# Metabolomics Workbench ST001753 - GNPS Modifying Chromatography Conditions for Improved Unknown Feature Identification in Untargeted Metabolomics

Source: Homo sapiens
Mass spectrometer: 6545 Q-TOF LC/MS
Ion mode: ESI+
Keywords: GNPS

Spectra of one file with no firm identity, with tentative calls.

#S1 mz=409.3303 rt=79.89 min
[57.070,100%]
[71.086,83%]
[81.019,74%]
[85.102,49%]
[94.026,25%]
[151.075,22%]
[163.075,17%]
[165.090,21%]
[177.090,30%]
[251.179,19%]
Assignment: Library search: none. Formula: undetermined. Low-mass fragments fit 71.086 C5H11+.

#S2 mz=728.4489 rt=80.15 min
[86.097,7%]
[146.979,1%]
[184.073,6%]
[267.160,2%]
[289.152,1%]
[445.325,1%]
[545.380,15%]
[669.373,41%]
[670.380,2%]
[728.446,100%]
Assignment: A weak lead: PC 28:2;O2, C36H68NO10P, [M+Na]+.
Peak assignments: 86.097 C5H12N+; 669.373 C33H59NaO10P+; 728.446 precursor

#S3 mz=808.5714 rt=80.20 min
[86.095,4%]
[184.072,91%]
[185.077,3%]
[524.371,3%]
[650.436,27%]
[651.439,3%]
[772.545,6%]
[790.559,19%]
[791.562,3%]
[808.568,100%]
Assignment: Likely formula C42H82NO11P ([M+H]+, ion C42H83NO11P+).
Structure candidates for C42H82NO11P [M+H]+, most likely first: 44% CCCCCCCCCCCCCCCC(=O)OCC(COP(=O)([O-])OCC[N+](C)(C)C)OC(=O)CCCCCCCC1OOC(CCCCCCCC)O1; 56% something else
Peak assignments: 184.072 C5H15NO4P+; 650.436 C33H65NO9P+; 772.545 C42H79NO9P+; 790.559 C42H81NO10P+; 808.568 precursor

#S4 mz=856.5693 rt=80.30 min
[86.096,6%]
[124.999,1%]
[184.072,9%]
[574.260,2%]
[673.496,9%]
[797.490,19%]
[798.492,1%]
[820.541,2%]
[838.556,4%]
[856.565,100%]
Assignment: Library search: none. Formula: undetermined. Neutral losses: H2O to 838.556. Low-mass fragments fit 86.096 C5H12N+.

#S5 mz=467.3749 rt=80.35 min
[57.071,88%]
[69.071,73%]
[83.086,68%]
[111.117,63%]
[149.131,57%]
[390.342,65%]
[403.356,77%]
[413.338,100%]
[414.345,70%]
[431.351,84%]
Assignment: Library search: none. Formula: undetermined. Low-mass fragments fit 111.117 C8H15+, 83.086 C6H11+.

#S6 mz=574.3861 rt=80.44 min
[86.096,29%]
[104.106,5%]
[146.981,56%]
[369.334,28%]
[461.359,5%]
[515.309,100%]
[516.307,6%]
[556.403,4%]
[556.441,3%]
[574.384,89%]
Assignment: Likely formula C28H58NO7P ([M+Na]+, ion C28H58NNaO7P+).
Structure candidates for C28H58NO7P [M+Na]+, most likely first: 25% CC(C)CCCCCCCCCCCCCC(C)CC(=O)OCC(O)COP(=O)([O-])OCC[N+](C)(C)C; 8% CCCCCCCCCCCCCCCCOC(C)(C)C(COP(=O)([O-])OCC[N+](C)(C)C)OC(C)=O; 67% something else
Peak assignments: 86.096 C5H12N+; 104.106 C5H14NO+; 146.981 C2H5NaO4P+; 369.334 C23H45O3+; 515.309 C25H49NaO7P+; 574.384 precursor

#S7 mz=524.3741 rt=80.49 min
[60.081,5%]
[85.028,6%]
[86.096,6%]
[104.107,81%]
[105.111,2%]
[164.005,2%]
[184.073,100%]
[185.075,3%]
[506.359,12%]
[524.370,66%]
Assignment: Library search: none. Formula: undetermined. Low-mass fragments fit 104.107 C5H14NO+, 86.096 C5H12N+, 85.028 C4H5O2+. Often a marker: 104.107 (choline); isomers are possible.

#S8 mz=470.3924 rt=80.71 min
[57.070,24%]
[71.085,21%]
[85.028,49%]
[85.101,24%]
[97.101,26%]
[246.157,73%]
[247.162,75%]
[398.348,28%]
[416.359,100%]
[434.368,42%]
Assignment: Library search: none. Formula: undetermined. Low-mass fragments fit 97.101 C7H13+, 85.101 C6H13+, 85.028 C4H5O2+, 71.085 C5H11+.

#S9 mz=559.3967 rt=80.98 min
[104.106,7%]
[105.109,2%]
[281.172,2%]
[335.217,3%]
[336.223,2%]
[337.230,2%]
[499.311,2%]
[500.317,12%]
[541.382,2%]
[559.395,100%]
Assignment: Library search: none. Formula: undetermined. Low-mass fragments fit 104.106 C5H14NO+. Often a marker: 104.106 (choline); isomers are possible.

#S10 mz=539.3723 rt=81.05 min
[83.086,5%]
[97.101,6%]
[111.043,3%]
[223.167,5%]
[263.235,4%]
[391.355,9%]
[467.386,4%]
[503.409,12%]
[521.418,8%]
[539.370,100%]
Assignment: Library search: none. Formula: undetermined. Low-mass fragments fit 97.101 C7H13+, 83.086 C6H11+.

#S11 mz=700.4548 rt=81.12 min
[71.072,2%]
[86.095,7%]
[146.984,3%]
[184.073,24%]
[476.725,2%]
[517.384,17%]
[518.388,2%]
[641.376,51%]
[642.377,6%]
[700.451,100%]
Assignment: Likely formula C35H68NO9P ([M+Na]+, ion C35H68NNaO9P+).
Peak assignments: 86.095 C5H12N+; 146.984 C4H4O4P+; 517.384 C30H54NaO5+; 641.376 C32H59NaO9P+; 700.451 precursor

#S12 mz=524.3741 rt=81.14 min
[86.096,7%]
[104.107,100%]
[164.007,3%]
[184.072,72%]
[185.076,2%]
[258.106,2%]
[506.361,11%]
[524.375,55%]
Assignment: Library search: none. Formula candidates: C33H50NO4+ 0.78. Under C33H50NO4+: peaks explained: 506.361 C33H48NO3+, 104.107 C5H14NO+, 86.096 C5H12N+.

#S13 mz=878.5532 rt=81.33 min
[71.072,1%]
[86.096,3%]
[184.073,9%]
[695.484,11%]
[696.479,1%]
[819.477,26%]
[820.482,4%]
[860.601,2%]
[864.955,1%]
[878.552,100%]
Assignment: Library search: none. Formula: undetermined. Neutral losses: C3H9N to 819.477. Low-mass fragments fit 86.096 C5H12N+.

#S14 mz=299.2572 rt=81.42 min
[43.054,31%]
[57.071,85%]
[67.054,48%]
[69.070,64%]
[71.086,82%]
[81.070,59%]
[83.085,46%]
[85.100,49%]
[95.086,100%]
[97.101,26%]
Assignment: Likely formula C18H34O3 ([M+H]+, ion C18H35O3+).
Structure candidates for C18H34O3 [M+H]+, most likely first: 46% 9-Oxooctadecanoic acid, CCCCCCCCCC(=O)CCCCCCCC(=O)O; 5% 10-Oxooctadecanoic acid, CCCCCCCCC(=O)CCCCCCCCC(=O)O; 4% FA 18:1+1O, CCCCCCCCC1OC1CCCCCCCC(=O)O; 45% something else
Peak assignments: 43.054 C3H7+; 57.071 C4H9+; 67.054 C5H7+; 69.070 C5H9+; 71.086 C5H11+; 81.070 C6H9+; 83.085 C6H11+; 85.100 C6H13+; 95.086 C7H11+; 97.101 C7H13+

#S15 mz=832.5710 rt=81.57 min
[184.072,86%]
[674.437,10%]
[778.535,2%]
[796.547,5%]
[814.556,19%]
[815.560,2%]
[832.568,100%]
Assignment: Likely formula C44H82NO11P ([M+H]+, ion C44H83NO11P+).
Structure candidates for C44H82NO11P [M+H]+, most likely first: 16% p-isopgf2-pc, CCCCCCCCCCCCCCCC(=O)OCC(COP(=O)([O-])OCC[N+](C)(C)C)OC(=O)CCCC=CCC1C(O)CC(O)C1C=CC(O)CCCCC; 10% CCCCCCCCCCCCCCCC(=O)OC(COC(=O)CCCC=CCC1C(O)CC(O)C1C=CC(O)CCCCC)COP(=O)([O-])OCC[N+](C)(C)C; 74% something else
Peak assignments: 184.072 C5H15NO4P+; 674.437 C35H65NO9P+; 796.547 C44H79NO9P+; 814.556 C44H81NO10P+; 832.568 precursor

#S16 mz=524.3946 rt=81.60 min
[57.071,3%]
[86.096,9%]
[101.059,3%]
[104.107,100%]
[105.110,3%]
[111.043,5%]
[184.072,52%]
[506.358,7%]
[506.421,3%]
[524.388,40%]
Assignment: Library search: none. Formula: undetermined. Low-mass fragments fit 104.107 C5H14NO+, 86.096 C5H12N+. Often a marker: 104.107 (choline); isomers are possible.

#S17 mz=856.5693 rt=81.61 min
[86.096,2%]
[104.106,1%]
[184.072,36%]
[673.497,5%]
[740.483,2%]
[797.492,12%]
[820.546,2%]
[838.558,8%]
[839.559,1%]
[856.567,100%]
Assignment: Best ion formula, uncertain: C46H83NO11P+.
Peak assignments: 86.096 C5H12N+; 104.106 C5H14NO+; 184.072 C5H15NO4P+; 740.483 C40H71NO9P+; 797.492 C43H74O11P+; 820.546 C46H79NO9P+; 838.558 C46H81NO10P+; 856.567 precursor

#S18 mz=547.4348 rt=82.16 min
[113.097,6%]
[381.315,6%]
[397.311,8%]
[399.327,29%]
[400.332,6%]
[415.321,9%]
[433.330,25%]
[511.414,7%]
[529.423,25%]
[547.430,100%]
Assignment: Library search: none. Formula: undetermined. Neutral losses: H2O to 529.423, 2 H2O to 511.414.

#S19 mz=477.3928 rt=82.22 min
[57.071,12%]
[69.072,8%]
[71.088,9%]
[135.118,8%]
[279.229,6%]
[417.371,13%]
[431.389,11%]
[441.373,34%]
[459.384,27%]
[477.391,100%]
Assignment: Composition C30H53O4+; not identified further.

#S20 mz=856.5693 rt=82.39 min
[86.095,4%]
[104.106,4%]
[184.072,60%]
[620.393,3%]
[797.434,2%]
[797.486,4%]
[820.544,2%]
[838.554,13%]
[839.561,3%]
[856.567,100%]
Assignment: Best ion formula, uncertain: C46H83NO11P+.
Peak assignments: 86.095 C5H12N+; 104.106 C5H14NO+; 184.072 C5H15NO4P+; 620.393 C31H59NO9P+; 820.544 C46H79NO9P+; 856.567 precursor

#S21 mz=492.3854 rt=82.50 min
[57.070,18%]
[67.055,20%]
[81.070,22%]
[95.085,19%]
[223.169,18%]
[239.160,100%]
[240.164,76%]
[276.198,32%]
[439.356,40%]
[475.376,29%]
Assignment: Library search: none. Formula: undetermined. Low-mass fragments fit 81.070 C6H9+, 57.070 C4H9+.

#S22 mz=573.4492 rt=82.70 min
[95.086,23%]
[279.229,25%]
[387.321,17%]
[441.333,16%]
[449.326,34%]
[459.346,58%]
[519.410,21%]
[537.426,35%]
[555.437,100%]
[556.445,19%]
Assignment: Best ion formula, uncertain: C34H62NaO5+. The call may need more than this one scan.
Peak assignments: 95.086 C7H11+; 279.229 C16H32NaO2+; 441.333 C27H46NaO3+; 555.437 C34H60NaO4+; 556.445 C34H61NaO4+•

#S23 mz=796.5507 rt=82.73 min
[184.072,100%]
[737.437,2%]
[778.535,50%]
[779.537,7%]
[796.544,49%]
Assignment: Likely formula C44H78NO9P ([M+H]+, ion C44H79NO9P+).
Peak assignments: 184.072 C5H15NO4P+; 778.535 C44H77NO8P+; 796.544 precursor

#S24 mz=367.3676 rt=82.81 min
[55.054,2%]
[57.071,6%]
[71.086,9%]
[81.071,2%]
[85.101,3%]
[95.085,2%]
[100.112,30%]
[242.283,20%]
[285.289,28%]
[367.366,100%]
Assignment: Tentatively 1-cyclohexyl-3-hexadecylurea, CCCCCCCCCCCCCCCCNC(=O)NC1CCCCC1 or a related isomer (C23H46N2O, [M+H]+).
Structure candidates for C23H46N2O [M+H]+, most likely first: 65% 1-cyclohexyl-3-hexadecylurea, CCCCCCCCCCCCCCCCNC(=O)NC1CCCCC1; 35% something else
Peak assignments: 55.054 C4H7+; 57.071 C4H9+; 71.086 C5H11+; 85.101 C6H13+; 95.085 C7H11+; 100.112 C6H14N+; 242.283 C16H36N+; 285.289 C17H37N2O+; 367.366 precursor

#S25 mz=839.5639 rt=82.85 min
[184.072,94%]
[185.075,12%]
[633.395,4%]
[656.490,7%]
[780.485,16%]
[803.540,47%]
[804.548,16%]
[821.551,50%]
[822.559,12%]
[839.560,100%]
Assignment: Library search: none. Formula: undetermined. Neutral losses: H2O to 821.551, 2 H2O to 803.540.

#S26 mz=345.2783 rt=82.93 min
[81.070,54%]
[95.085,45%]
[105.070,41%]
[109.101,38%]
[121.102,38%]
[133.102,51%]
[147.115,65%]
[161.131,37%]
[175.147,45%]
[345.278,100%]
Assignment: Composition C23H37O2+; not identified further.
Peak assignments: 81.070 C6H9+; 95.085 C7H11+; 105.070 C8H9+; 109.101 C8H13+; 121.102 C9H13+; 133.102 C10H13+; 161.131 C12H17+; 175.147 C13H19+; 345.278 precursor

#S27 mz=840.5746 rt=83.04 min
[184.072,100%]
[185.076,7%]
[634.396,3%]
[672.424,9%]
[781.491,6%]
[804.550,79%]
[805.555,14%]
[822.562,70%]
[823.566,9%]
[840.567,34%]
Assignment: A weak lead: PS 40:4, C46H82NO10P, [M+H]+. The call may need more than this one scan.
Peak assignments: 184.072 C5H15NO4P+; 672.424 C35H63NO9P+; 804.550 C46H79NO8P+; 822.562 C46H81NO9P+; 840.567 precursor

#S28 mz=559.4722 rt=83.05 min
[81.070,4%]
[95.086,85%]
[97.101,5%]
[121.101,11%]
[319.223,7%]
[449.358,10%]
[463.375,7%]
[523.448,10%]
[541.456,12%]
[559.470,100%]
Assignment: Best ion formula, uncertain: C36H63O4+.
Peak assignments: 81.070 C6H9+; 95.086 C7H11+; 97.101 C7H13+; 121.101 C9H13+; 523.448 C36H59O2+; 559.470 precursor

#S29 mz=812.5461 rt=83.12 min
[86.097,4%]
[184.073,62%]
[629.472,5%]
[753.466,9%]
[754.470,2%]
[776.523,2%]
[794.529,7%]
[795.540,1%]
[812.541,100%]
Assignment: Best ion formula, uncertain: C44H79NO10P+. A better scan would help confirm this.
Peak assignments: 86.097 C5H12N+; 184.073 C5H15NO4P+; 629.472 C32H70O9P+; 753.466 C41H70O10P+; 794.529 C44H77NO9P+; 812.541 precursor

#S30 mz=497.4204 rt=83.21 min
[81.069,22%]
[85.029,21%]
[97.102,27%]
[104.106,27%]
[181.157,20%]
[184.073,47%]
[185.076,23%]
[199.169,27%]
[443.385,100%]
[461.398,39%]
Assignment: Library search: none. Formula: undetermined. Neutral losses: 2 H2O to 461.398. Low-mass fragments fit 104.106 C5H14NO+, 97.102 C7H13+, 85.029 C4H5O2+, 81.069 C6H9+. Often a marker: 104.106 (choline); isomers are possible.

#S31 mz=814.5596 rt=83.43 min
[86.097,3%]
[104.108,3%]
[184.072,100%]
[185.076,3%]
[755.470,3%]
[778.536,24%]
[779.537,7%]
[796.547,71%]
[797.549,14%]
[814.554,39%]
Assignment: Best ion formula, uncertain: C44H81NO10P+.
Peak assignments: 184.072 C5H15NO4P+; 778.536 C44H77NO8P+; 796.547 C44H79NO9P+; 814.554 precursor

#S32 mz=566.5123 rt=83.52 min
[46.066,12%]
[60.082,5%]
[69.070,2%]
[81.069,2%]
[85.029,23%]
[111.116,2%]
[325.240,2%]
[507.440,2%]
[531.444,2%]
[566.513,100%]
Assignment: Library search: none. Formula: undetermined. Low-mass fragments fit 85.029 C4H5O2+, 81.069 C6H9+, 69.070 C5H9+. Often a marker: 85.029 (the acylcarnitine marker); isomers are possible.

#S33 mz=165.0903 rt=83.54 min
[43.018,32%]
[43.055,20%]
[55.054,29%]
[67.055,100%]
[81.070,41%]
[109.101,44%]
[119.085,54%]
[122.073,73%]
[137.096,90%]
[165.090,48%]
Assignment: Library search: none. Formula candidates: C10H13O2+ 0.78. Under C10H13O2+: fragments: 137.096 C9H13O+, 119.085 C9H11+, 109.101 C8H13+, 81.070 C6H9+, 67.055 C5H7+, 55.054 C4H7+, 43.018 C2H3O+. Neutral losses: CO to 137.096, CH2O2 to 119.085.

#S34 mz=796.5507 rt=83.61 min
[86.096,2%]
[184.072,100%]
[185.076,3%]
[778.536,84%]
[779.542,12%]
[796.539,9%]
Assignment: Likely formula C44H78NO9P ([M+H]+, ion C44H79NO9P+).
Peak assignments: 184.072 C5H15NO4P+; 778.536 C44H77NO8P+; 796.539 precursor
